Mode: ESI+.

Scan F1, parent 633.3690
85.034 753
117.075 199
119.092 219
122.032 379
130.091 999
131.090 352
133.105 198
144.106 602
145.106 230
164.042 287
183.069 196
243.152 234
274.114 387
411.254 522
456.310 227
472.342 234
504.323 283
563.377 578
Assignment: Mass differences fit C5H7NO3 to 504.323. tR 366 s.

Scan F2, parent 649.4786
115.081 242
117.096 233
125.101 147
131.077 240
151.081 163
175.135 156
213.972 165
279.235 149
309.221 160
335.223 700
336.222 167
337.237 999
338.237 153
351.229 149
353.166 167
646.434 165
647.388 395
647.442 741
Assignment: Tentative composition C40H66NaO5+. Another ion of the same compound would help confirm this. tR 432 s.

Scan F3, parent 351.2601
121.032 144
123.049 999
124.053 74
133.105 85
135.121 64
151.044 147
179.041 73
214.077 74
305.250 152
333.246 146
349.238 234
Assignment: Tentative formulas, best first: C18H39O4S+ (71% of fragment height). tR 400 s.

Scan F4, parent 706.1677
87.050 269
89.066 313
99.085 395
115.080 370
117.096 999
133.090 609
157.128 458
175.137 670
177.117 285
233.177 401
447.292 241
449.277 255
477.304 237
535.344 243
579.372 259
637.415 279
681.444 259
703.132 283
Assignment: Tentative formulas, best first: C33H38BrFNO10+ (55% of fragment height). tR 583 s.

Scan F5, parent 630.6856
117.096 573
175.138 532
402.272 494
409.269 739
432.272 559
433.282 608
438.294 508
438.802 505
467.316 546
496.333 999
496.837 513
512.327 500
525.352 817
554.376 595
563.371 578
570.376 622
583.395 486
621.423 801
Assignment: Likely inorganic or metal-containing ion. A better scan would help confirm this. Estimated probability 0.65. tR 698 s.

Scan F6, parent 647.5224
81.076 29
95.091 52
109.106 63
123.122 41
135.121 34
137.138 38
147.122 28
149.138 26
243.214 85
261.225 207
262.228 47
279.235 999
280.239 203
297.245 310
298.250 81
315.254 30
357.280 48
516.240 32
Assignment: Tentative formulas, best first: C35H71N2O8+ (64% of fragment height). tR 376 s.

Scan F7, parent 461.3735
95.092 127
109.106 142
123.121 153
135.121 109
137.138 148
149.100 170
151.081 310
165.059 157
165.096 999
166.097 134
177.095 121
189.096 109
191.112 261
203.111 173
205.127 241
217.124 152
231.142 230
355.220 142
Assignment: No annotation. tR 416 s.

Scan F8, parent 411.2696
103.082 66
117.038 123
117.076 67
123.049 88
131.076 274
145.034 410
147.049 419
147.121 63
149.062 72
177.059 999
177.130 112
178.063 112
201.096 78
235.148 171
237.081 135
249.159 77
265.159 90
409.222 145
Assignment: Tentative formulas, best first: C22H39N2O3S+ (73% of fragment height). tR 261 s.

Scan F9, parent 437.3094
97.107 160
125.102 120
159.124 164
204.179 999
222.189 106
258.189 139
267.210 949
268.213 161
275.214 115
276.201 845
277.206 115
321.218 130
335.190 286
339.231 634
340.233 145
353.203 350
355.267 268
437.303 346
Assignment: Small ions: 159.124 C6H15N4O+. tR 329 s.

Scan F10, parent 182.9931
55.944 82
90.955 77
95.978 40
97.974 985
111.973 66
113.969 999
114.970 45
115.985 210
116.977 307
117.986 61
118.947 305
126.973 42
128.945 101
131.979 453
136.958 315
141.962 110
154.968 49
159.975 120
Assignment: Likely inorganic or metal-containing ion. Estimated probability 0.80. tR 750 s.

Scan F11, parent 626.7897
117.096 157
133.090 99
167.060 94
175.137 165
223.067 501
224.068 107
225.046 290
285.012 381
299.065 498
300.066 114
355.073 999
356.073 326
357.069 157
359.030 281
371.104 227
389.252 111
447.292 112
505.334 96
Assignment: Likely siloxane background ion. Estimated probability 0.95. tR 544 s.

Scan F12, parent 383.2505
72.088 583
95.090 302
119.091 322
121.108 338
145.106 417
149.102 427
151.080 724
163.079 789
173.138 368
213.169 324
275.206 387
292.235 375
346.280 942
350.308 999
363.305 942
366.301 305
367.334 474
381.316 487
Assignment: Unknown. tR 329 s.

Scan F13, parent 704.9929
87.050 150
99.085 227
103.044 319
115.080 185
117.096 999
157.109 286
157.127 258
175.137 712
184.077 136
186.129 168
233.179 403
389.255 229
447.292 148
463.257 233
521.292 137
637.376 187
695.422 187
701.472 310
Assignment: Tentative formulas, best first: C19H22BrF3KN4O14+ (64% of fragment height). tR 494 s.

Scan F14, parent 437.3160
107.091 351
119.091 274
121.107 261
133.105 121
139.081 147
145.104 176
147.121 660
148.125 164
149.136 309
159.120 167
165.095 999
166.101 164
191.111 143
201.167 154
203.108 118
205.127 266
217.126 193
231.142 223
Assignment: Not annotated. tR 393 s.

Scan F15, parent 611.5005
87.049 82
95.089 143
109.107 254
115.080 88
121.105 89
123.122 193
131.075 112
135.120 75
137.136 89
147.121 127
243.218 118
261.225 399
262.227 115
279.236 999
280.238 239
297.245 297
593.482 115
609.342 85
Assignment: No confident match or formula. tR 475 s.

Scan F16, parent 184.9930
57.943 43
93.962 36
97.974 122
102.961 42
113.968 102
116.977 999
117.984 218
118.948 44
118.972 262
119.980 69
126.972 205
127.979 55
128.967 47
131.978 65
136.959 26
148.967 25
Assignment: Likely inorganic or metal-containing ion. Estimated probability 0.80. tR 745 s.

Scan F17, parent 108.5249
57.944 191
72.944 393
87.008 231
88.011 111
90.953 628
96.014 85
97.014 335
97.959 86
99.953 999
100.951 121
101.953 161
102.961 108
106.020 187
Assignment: Likely inorganic or metal-containing ion. Estimated probability 0.80. tR 745 s.

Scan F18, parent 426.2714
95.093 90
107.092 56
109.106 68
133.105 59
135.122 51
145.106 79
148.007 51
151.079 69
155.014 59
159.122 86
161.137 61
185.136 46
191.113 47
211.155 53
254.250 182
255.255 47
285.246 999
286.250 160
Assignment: Tentative formulas, best first: C23H40NO4S+ (75% of fragment height). tR 365 s.

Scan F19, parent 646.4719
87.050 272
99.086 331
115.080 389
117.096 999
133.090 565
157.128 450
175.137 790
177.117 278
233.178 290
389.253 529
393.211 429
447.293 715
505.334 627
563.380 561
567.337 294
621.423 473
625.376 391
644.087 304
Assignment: Tentative composition C31H68NO12+. The call may need more than this one scan. Much of the strong signal is not assigned to this ion. tR 554 s.

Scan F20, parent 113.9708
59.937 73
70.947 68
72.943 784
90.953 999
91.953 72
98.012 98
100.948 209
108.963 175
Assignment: Likely inorganic or metal-containing ion. Estimated probability 0.80. tR 747 s.

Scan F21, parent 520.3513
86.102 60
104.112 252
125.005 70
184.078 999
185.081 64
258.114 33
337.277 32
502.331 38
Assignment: Tentative formulas, best first: C26H50NO9+ (53% of fragment height). tR 392 s.

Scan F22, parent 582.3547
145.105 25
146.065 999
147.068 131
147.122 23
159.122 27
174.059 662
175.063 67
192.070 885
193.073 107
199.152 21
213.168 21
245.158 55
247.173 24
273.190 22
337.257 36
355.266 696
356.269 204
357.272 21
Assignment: Tentative composition C30H50N3O6S+. The selected precursor is its M+2 isotope peak. Estimated probability 0.60. tR 380 s.

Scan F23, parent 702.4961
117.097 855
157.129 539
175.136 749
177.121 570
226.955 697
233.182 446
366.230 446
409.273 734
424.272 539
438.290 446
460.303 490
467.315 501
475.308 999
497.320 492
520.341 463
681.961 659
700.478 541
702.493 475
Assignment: Tentative composition C41H68NO8+. Estimated probability 0.52. tR 717 s.
Assigned peaks: 366.230 = C20H32NO5+; 409.273 = C27H37O3+; 424.272 = C23H38NO6+; 438.290 = C24H40NO6+; 467.315 = C30H43O4+; 475.308 = C28H43O6+; 702.493 = C41H68NO8+ precursor

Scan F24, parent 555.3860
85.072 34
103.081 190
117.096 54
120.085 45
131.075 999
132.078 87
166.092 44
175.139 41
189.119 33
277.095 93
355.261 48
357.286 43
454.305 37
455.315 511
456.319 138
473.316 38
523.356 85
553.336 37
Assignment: Tentative formulas, best first: C30H55N2O5S+ (80% of fragment height). tR 332 s.

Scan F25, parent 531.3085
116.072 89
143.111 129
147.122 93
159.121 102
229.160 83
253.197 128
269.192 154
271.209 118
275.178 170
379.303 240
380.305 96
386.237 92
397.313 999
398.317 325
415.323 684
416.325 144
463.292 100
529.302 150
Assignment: Tentative composition C27H48O8P+. A better scan would help confirm this. tR 290 s.

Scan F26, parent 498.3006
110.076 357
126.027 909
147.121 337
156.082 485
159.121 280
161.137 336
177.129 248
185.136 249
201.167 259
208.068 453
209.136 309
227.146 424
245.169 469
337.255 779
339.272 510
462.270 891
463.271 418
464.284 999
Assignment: Small ions: 156.082 C11H10N+. tR 283 s.

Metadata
Species: Mus musculus
Mass spectrometer: impact
Study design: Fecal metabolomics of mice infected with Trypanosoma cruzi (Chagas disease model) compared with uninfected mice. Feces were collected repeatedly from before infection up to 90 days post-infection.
Sample metadata: time: day 3 post-infection; latitude and longitude as deposited: 32.84 N, 117.26 W; method: LC-MS C18 positive ESI, maXis Impact; treatment: Trypanosoma cruzi infection (CL+Luc); infection phase: post; health: Chagas disease (infected); material: feces; extract: 50% methanol
